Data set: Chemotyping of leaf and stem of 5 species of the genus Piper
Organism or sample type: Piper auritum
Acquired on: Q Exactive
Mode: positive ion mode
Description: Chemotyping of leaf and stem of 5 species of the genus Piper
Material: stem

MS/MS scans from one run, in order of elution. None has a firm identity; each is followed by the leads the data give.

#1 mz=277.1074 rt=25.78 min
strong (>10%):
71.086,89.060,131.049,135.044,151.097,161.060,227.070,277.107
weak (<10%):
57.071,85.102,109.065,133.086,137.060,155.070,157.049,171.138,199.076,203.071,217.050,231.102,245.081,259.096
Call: Neutral losses: C6H10O4 to 131.049. [M+H]+ of C15H16O5, probably 7,8-dihydromethysticin, COC1=CC(=O)OC(CCc2ccc3c(c2)OCO3)C1. Likely class: Kavalactones.
Chance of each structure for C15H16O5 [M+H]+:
- 7,8-dihydromethysticin, COC1=CC(=O)OC(CCc2ccc3c(c2)OCO3)C1: 82%
- none of these: 18%

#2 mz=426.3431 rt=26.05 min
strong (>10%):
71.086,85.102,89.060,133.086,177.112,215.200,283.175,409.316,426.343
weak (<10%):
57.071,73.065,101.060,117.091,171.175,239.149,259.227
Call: Neutral losses: NH3 to 409.316. [M+NH4]+ of C21H44O7; best candidate, uncertain: CCCCCCCCCOCCOCCOCCOCCOCCOCCO. Likely class: Organooxygen compounds.
Chance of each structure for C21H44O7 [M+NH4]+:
- CCCCCCCCCOCCOCCOCCOCCOCCOCCO: 64%
- none of these: 36%

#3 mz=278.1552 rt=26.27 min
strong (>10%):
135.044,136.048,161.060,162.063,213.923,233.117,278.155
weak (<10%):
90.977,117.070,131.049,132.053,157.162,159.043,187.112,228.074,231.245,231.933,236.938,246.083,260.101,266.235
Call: Ion formula C14H25NNaOS+; adduct and structure open. Another ion of the same compound would help confirm this. Much of the strong signal is not assigned to this ion.

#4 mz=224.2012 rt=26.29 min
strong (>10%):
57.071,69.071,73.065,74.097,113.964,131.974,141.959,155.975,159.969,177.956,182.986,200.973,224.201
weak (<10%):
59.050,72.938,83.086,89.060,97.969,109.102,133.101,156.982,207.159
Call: Ion formula C14H26NO+; adduct and structure open. Much of the strong signal is not assigned to this ion.

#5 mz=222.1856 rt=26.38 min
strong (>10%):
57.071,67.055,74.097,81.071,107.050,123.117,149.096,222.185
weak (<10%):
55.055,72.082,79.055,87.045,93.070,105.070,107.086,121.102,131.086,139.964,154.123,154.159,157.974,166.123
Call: Neutral losses: C4H8 to 166.123. Likely formula C14H23NO ([M+H]+, ion C14H24NO+).

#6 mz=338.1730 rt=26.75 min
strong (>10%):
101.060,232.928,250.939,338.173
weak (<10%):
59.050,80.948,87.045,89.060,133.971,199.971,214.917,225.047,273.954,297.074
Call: Ion formula C19H25NNaO3+; adduct and structure open. Another ion of the same compound would help confirm this.

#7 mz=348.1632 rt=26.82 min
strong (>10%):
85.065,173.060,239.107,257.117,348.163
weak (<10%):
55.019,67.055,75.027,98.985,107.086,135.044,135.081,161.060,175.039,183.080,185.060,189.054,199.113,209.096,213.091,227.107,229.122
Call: Tentative composition C19H26NO3S+.

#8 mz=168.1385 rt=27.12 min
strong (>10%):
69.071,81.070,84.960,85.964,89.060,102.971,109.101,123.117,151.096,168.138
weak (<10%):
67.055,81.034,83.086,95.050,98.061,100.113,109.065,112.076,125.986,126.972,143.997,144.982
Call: Neutral losses: CH3NO to 123.117. Ion formula C10H18NO+; adduct and structure open. Much of the strong signal is not assigned to this ion.

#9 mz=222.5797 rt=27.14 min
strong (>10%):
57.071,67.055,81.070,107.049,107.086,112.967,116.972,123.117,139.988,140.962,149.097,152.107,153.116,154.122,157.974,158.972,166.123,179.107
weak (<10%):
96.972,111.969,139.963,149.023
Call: No confident match or formula.

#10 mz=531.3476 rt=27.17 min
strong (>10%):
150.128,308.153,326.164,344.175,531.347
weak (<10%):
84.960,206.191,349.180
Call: Low-mass fragments fit 150.128 C10H16N+. Formula candidates: C27H51N2O6S+ 0.10.

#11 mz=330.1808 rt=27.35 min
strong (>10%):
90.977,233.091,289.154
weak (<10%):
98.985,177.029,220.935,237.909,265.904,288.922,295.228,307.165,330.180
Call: Tentative composition C14H30NNaO4P+. Another ion of the same compound would help confirm this.

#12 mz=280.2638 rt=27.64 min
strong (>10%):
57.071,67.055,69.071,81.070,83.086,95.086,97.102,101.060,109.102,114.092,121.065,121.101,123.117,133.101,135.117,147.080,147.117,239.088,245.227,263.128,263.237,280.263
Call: Neutral losses: NH3 to 263.237, H2O + NH3 to 245.227. Ion formula C18H34NO+; adduct and structure open.

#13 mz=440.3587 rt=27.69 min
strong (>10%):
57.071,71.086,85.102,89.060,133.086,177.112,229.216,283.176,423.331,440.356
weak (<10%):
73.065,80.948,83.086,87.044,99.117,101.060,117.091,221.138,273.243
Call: Neutral losses: NH3 to 423.331. [M+NH4]+ of C22H46O7; a weak lead is CCCCCCCCCCOCCOCCOCCOCCOCCOCCO or something close to it. Likely class: Organooxygen compounds.
Chance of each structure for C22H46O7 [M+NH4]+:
- CCCCCCCCCCOCCOCCOCCOCCOCCOCCO: 27%
- CC(C)CCCCCCCOCCOCCOCCOCCOCCOCCO: 6%
- none of these: 67%

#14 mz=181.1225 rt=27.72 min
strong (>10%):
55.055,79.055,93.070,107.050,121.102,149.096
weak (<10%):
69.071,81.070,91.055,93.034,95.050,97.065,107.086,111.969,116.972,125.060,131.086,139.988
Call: Neutral losses: CH4O to 149.096, C2H4O2 to 121.102. Likely formula C11H16O2 ([M+H]+, ion C11H17O2+).

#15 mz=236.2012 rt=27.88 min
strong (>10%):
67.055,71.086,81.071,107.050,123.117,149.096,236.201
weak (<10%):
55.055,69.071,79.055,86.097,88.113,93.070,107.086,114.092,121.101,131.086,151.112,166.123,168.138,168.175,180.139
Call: A weak lead: FA 10:3 amide of 2-methylbutylamine, C15H25NO, [M+H]+.

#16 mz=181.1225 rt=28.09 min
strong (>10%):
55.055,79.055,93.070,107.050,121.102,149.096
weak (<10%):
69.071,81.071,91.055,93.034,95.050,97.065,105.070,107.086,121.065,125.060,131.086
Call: Neutral losses: CH4O to 149.096, C2H4O2 to 121.102. Likely formula C11H16O2 ([M+H]+, ion C11H17O2+).

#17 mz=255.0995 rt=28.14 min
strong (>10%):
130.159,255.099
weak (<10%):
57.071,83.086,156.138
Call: Ion formula C14H16NaO3+; adduct and structure open. Another ion of the same compound would help confirm this.

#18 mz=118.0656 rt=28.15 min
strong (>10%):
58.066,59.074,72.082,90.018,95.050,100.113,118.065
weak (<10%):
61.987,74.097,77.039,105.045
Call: Ion formula C8H8N+; adduct and structure open.

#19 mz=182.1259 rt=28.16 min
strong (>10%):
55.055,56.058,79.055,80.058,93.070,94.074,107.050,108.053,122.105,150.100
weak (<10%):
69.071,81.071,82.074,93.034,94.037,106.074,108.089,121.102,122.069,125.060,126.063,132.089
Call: Neutral losses: CH4O to 150.100, C2H4O2 to 122.105. Ion formula C11H17O2+; adduct and structure open. What was isolated is the M+1 isotope of that ion.

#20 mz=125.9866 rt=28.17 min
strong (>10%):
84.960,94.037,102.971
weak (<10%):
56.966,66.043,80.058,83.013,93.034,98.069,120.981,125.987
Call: Probably not a sample metabolite as such: calcium adduct ion, CaC3H4NO2+.

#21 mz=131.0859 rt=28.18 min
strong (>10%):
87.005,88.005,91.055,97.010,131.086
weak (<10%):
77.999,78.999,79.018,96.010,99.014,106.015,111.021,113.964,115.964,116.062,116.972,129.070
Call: Tentative composition C10H11+.

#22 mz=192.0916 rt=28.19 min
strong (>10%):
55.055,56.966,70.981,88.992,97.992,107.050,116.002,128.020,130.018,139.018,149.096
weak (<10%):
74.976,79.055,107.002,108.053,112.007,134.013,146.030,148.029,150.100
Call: Unassigned.
